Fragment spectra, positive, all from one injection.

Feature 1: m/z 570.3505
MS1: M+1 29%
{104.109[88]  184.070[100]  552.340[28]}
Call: Ion formula C30H53NO7P+; adduct and structure open. A better scan would help confirm this. tR 3.1 min.

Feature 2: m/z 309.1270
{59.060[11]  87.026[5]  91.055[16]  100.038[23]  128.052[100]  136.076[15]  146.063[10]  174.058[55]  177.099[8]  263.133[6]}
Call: Likely benzylpenilloic acid, CC1(C)SC(CNC(=O)Cc2ccccc2)NC1C(=O)O (C15H20N2O3S, [M+H]+). Likely class: Carboxylic acids and derivatives. tR 3.1 min.
Fragment ions: 59.060 C2H7N2+; 87.026 C4H7S+; 91.055 C7H7+ benzyl/tropylium; 100.038 C4H6NO2+; 128.052 C6H10NS+; 136.076 C8H10NO+; 146.063 C6H12NOS+; 174.058 C7H12NO2S+
Possible structures for C15H20N2O3S [M+H]+ (probability): benzylpenilloic acid, CC1(C)SC(CNC(=O)Cc2ccccc2)NC1C(=O)O: 0.77; none of these: 0.23

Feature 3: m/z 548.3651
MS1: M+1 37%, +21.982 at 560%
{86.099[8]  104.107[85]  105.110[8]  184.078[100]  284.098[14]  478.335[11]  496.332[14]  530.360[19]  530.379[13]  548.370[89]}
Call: Best ion formula, uncertain: C28H53NO7P+. What was isolated is the M+2 isotope of that ion. tR 3.1 min.

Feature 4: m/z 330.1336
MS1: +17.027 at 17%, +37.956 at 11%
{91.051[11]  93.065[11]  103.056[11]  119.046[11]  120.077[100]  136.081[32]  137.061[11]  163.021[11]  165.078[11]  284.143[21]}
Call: Best ion formula, uncertain: C18H20NO5+. tR 3.1 min.
Fragment ions: 137.061 C8H9O2+

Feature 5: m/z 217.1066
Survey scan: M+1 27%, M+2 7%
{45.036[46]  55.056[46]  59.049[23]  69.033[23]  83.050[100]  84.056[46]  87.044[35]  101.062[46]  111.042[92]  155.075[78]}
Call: [M+H]+ of C10H16O5; best candidate, uncertain: Lactone G (AA-DEG), O=C1CCCCC(=O)OCCOCCO1. A better scan would help confirm this. tR 3.1 min.
Fragment ions: 59.049 C3H7O+; 69.033 C4H5O+; 83.050 C5H7O+; 87.044 C4H7O2+; 111.042 C6H7O2+
Possible structures for C10H16O5 [M+H]+ (probability): Lactone G (AA-DEG), O=C1CCCCC(=O)OCCOCCO1: 0.66; none of these: 0.34

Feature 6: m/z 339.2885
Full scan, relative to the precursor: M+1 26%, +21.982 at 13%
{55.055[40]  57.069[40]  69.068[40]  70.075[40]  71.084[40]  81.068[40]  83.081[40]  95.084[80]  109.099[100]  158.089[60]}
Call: Fragments with one fitting formula: 71.084 C5H11+, 69.068 C5H9+, 57.069 C4H9+, 55.055 C4H7+. tR 3.1 min.

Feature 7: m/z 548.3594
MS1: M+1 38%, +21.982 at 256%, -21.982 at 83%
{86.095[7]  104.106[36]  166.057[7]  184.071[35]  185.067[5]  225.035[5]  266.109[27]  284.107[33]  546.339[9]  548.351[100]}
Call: Best ion formula, uncertain: C28H53NO7P+. What was isolated is the M+2 isotope of that ion. tR 3.1 min.

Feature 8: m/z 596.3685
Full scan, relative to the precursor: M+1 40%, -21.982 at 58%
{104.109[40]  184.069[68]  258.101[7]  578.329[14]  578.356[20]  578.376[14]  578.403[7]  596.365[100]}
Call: Best ion formula, uncertain: C32H55NO7P+. A better scan would help confirm this. Some main peaks are unassigned, so the spectrum may be mixed. tR 3.0 min.

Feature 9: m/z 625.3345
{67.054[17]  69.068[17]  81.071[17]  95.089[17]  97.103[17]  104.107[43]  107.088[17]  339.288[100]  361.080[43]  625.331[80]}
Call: Fragments with one fitting formula: 104.107 C5H14NO+, 81.071 C6H9+, 69.068 C5H9+. The spectrum may be mixed. tR 3.1 min.

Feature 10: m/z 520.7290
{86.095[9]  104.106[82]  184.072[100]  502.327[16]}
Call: Fragments with one fitting formula: 104.106 C5H14NO+, 86.095 C5H12N+. The spectrum may be mixed. tR 3.1 min.

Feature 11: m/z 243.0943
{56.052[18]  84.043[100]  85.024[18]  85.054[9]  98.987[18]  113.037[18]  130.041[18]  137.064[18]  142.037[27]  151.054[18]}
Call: Candidate ion formulas, none certain: C11H13F2N2O2+ (score 0.37, explains 67%). tR 3.1 min.

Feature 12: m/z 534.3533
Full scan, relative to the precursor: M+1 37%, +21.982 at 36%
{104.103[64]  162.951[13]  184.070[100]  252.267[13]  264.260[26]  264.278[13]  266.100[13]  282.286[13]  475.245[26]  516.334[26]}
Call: Best ion formula, uncertain: C27H53NO7P+. tR 3.1 min.

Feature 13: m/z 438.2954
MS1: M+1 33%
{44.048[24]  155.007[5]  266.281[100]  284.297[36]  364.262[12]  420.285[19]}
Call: Best ion formula, uncertain: C21H45NO6P+. A better scan would help confirm this. tR 3.1 min.

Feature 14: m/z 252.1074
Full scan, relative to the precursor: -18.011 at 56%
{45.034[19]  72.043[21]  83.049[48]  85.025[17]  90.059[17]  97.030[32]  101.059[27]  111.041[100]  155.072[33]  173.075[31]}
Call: Best ion formula, uncertain: C9H18NO7+. This spectrum alone may not be enough to confirm it. tR 3.1 min.
Fragment ions: 45.034 C2H5O+; 72.043 C3H6NO+; 83.049 C5H7O+; 97.030 C5H5O2+; 101.059 C5H9O2+; 155.072 C8H11O3+ (CH7NO4 lost)
Possible structures for C9H17NO7 [M+H]+ (probability): CC(NC(C=O)C(O)C(O)C(O)CO)C(=O)O: 0.08; N-(1-deoxy-fructopyranos-1-yl)-alanine betaine, CC(NCC1(O)OCC(O)C(O)C1O)C(=O)O: 0.04; N-(1-Deoxy-1-fructosyl)alanine, CC(NCC1(O)OC(CO)C(O)C1O)C(=O)O: 0.04; none of these: 0.84

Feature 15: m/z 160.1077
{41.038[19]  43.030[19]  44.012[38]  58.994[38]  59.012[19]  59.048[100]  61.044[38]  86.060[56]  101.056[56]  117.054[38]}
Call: Likely formula C6H13N3O2 ([M+H]+, ion C6H14N3O2+). A better scan would help confirm this. tR 3.0 min.
Fragment ions: 41.038 C3H5+; 44.012 CH2NO+; 59.048 C3H7O+; 86.060 C4H8NO+ (C2H6N2O lost)

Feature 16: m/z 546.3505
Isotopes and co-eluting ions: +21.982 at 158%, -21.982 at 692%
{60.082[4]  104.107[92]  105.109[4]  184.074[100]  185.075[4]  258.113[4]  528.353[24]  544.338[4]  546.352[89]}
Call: Probably LPC 20:4, C28H50NO7P, as [M+H]+. What was isolated is the M+2 isotope of that ion. tR 3.1 min.

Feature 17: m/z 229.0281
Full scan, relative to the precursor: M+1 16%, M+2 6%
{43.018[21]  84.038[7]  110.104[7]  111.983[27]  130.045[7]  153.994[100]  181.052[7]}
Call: Ion formula C8H9N2O4S+; adduct and structure open. A better scan would help confirm this. Some main peaks are unassigned, so the spectrum may be mixed. tR 3.0 min.

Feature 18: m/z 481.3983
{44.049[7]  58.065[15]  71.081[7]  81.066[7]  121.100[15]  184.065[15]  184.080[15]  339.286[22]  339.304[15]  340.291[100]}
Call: Fragments with one fitting formula: 58.065 C3H8N+, 44.049 C2H6N+. The spectrum may be mixed. tR 3.1 min.

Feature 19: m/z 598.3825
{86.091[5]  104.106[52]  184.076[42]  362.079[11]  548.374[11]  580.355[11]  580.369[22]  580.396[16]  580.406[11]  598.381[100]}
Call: Probably LPC 24:5, C32H56NO7P, as [M+H]+. tR 3.0 min.
Fragment ions: 104.106 C5H14NO+; 184.076 C12H10NO+; 548.374 C28H55NO7P+ (C4H2 lost); 598.381 precursor

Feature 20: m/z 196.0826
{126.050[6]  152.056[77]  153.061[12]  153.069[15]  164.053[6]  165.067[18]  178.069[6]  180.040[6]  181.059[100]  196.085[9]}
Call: Best ion formula, uncertain: C7H10N5O2+. This spectrum alone may not be enough to confirm it. tR 3.0 min.
Fragment ions: 152.056 C5H6N5O+ (C2H4O lost); 196.085 precursor

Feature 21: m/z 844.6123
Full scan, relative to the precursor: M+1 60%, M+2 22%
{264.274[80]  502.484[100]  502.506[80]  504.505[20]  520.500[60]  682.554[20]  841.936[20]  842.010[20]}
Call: Probably Hex2Cer 34:1;O2, C46H87NO13, as [M+H-H2O]+. tR 3.1 min.

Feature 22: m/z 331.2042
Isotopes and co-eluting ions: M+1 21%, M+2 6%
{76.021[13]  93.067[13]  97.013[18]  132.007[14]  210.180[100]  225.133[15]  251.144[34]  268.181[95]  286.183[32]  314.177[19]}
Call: Ion formula C16H31N2O3S+; adduct and structure open. A better scan would help confirm this. tR 3.1 min.

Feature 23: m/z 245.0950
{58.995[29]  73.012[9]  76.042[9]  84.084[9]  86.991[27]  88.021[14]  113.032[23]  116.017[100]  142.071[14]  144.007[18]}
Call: Best ion formula, uncertain: C10H17N2O3S+. tR 3.1 min.
Fragment ions: 58.995 C2H3S+; 73.012 C3H5S+; 86.991 C3H3OS+; 88.021 C3H6NS+; 116.017 C4H6NOS+
Possible structures for C10H16N2O3S [M+H]+ (probability): CCC(C)C1=NC(C(=O)NCC(=O)O)CS1 (in silico): 0.11; none of these: 0.89

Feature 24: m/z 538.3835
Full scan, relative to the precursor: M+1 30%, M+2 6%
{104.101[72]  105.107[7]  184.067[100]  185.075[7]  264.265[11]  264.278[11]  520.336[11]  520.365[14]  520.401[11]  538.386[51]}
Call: Best ion formula, uncertain: C27H57NO7P+. A better scan would help confirm this. Some main peaks are unassigned, so the spectrum may be mixed. tR 3.1 min.

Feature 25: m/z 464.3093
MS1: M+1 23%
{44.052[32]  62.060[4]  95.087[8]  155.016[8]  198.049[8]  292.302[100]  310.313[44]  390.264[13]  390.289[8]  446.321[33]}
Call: Best ion formula, uncertain: C23H47NO6P+. A better scan would help confirm this. tR 3.1 min.

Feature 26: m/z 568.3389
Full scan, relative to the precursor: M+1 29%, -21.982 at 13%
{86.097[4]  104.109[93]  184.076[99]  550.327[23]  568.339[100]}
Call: Ion formula C28H52NNaO7P+; adduct and structure open. This ion alone may not settle the call. tR 3.1 min.
Fragment ions: 86.097 C5H12N+; 184.076 C12H10NO+; 550.327 C28H50NNaO6P+ (H2O lost); 568.339 precursor

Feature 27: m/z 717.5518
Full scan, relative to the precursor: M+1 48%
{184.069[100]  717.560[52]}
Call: Best ion formula, uncertain: C39H78N2O7P+. tR 3.0 min.

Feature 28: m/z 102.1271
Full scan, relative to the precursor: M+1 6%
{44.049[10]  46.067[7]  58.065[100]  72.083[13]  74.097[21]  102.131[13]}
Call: [M+H]+ of C6H15N; best candidate, uncertain: Triethylamine, CCN(CC)CC. tR 3.0 min.
Fragment ions: 44.049 C2H6N+ (C4H10 lost); 58.065 C3H8N+ (C3H8 lost); 74.097 C4H12N+ (C2H4 lost)
Possible structures for C6H15N [M+H]+ (probability): Triethylamine, CCN(CC)CC: 0.61; none of these: 0.39

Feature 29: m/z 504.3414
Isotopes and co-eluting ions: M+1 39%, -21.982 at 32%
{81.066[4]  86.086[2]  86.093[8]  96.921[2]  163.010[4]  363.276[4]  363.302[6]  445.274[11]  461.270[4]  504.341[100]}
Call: Best ion formula, uncertain: C24H52NNaO6P+. A better scan would help confirm this. tR 3.1 min.

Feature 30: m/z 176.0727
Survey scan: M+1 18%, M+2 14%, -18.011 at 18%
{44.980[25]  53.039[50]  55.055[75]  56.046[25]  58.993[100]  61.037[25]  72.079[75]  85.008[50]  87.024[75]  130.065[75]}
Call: Best ion formula, uncertain: C7H14NO2S+. A better scan would help confirm this. Some main peaks are unassigned, so the spectrum may be mixed. tR 3.1 min.

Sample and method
Sample origin: Homo sapiens
Instrument: ABI Sciex 6600 TripleTOF
Sample: material: Cultured cells; strain: PLC/PRF/5 (PLC) hepatocellular carcinoma cell line; genotype: circLARP2 knockout; chromatography: HILIC; ACQUITY UPLC BEH Amide (100 x 2.1mm,1.7um)
Title: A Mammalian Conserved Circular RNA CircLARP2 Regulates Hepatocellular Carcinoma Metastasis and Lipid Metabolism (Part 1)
